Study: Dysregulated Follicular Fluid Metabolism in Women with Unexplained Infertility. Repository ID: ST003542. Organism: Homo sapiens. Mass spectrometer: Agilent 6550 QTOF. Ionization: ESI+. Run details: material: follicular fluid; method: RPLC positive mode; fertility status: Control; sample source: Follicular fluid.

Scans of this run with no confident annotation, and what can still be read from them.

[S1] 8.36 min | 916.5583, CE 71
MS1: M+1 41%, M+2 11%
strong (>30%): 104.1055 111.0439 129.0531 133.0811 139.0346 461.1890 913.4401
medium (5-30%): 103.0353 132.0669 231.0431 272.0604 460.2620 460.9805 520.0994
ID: By mass alone: 111.0439 C6H7O2+, 104.1055 C5H14NO+.

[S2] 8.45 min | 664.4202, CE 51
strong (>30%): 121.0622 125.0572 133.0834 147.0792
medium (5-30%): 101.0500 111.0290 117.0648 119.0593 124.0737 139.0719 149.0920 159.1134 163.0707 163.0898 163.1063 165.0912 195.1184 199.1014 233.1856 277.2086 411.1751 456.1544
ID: By mass alone: 163.1063 C6H15N2O3+, 119.0593 C7H7N2+, 117.0648 C4H9N2O2+.

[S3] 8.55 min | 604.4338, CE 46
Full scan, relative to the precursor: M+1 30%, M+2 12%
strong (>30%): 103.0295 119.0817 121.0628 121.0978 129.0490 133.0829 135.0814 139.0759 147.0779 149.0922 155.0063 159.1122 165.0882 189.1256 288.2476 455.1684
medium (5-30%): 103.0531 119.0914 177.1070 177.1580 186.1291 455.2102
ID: By mass alone: 103.0531 C8H7+.

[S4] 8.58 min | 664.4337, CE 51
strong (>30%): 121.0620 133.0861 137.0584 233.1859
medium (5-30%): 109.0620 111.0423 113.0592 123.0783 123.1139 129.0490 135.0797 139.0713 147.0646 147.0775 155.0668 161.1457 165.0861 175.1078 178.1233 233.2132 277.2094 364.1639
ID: By mass alone: 135.0797 C9H11O+, 113.0592 C6H9O2+.

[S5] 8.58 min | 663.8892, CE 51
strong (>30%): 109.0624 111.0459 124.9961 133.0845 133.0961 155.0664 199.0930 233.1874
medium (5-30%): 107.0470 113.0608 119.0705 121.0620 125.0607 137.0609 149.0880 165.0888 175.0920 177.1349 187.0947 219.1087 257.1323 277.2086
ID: By mass alone: 133.0961 C5H13N2O2+. The spectrum may be mixed.

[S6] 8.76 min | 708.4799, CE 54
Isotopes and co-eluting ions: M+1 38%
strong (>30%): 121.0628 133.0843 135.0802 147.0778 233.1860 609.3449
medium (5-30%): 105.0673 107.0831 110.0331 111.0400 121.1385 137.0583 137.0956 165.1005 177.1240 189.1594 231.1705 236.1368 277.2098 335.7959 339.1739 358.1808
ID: By mass alone: 137.0956 C9H13O+, 135.0802 C9H11O+, 110.0331 C4H4N3O+.

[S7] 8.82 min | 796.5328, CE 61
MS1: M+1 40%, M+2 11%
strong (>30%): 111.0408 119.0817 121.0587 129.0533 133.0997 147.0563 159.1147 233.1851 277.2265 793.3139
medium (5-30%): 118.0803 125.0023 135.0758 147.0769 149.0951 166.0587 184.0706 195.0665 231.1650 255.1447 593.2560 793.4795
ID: By mass alone: 159.1147 C12H15+, 149.0951 C10H13O+, 133.0997 C10H13+.

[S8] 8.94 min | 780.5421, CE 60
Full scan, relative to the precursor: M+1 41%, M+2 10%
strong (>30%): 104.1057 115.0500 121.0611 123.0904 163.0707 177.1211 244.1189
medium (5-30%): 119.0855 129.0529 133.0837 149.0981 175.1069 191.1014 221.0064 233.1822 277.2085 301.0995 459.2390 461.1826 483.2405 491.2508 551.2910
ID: By mass alone: 123.0904 C7H11N2+, 104.1057 C5H14NO+.

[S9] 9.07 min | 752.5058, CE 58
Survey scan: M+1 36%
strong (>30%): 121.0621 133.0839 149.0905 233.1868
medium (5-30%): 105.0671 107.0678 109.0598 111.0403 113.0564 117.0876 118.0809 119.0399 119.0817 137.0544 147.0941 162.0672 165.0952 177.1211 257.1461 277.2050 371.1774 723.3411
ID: By mass alone: 149.0905 C5H13N2O3+.

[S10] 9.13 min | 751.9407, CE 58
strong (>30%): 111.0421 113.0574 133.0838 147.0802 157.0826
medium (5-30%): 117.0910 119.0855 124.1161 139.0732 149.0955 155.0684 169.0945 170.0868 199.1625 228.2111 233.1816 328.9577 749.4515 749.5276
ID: By mass alone: 149.0955 C10H13O+, 119.0855 C9H11+, 117.0910 C6H13O2+. The spectrum may be mixed.

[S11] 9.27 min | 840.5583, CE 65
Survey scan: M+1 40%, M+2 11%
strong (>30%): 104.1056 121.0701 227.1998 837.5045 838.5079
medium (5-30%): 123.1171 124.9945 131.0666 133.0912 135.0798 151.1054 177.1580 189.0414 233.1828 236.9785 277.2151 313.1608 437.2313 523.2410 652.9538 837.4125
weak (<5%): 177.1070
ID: By mass alone: 135.0798 C9H11O+, 104.1056 C5H14NO+.

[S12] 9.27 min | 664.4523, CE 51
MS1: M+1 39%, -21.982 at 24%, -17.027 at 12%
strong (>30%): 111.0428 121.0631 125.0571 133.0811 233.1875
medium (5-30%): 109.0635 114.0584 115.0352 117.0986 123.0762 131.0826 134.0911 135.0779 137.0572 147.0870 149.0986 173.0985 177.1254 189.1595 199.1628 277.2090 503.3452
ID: The ion is C42H64O4P+. What was isolated is the M+1 isotope of that ion.

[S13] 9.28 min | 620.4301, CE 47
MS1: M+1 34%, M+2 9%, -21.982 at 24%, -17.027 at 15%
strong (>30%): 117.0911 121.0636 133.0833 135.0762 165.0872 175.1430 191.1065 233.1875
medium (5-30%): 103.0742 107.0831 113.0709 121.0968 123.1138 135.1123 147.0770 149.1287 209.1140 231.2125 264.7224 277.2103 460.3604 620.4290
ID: By mass alone: 113.0709 C5H9N2O+.

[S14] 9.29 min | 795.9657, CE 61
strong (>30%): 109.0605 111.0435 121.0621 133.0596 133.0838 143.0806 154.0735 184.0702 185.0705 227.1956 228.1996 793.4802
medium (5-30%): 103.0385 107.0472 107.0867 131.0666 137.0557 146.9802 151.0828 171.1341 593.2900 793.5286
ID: By mass alone: 111.0435 C6H7O2+, 103.0385 C4H7O3+. The spectrum may be mixed.

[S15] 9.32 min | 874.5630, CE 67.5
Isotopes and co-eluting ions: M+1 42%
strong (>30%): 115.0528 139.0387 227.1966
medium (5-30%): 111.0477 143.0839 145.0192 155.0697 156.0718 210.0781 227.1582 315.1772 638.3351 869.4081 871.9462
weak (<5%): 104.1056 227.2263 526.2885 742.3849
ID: By mass alone: 155.0697 C8H11O3+, 143.0839 C11H11+, 139.0387 C7H7O3+, 115.0528 C9H7+.
